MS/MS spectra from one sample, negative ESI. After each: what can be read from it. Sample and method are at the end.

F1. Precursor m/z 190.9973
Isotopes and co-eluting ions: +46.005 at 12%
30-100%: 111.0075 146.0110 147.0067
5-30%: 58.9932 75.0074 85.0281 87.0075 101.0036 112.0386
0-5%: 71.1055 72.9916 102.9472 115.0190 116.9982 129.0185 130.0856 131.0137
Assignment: Mass differences fit CO2 to 147.0067. No confident formula. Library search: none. RT = 150 s Energy setting: 30.

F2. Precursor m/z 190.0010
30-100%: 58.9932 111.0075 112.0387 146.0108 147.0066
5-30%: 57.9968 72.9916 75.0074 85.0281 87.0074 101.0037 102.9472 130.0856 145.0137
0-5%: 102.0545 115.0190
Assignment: Mass differences fit CO2 to 146.0108. No confident formula. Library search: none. RT = 151 s Energy setting: 30.

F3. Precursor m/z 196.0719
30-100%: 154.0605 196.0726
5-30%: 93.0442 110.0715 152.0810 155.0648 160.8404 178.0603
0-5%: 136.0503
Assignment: Mass differences fit H2O to 178.0603, C2H2O to 154.0605, C3H2O3 to 110.0715. No confident formula. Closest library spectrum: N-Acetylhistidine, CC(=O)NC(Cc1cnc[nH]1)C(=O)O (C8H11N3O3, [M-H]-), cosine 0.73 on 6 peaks; too weak to name it. RT = 153 s Energy setting: 30.

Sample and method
Species: Homo sapiens
Instrument: Agilent 6545 QTOF
Material: breast cancer cells
Genotype: KDM2B knockdown (shKDM2B)
Extract: 80% methanol
Strain: MDA-MB-231
Sample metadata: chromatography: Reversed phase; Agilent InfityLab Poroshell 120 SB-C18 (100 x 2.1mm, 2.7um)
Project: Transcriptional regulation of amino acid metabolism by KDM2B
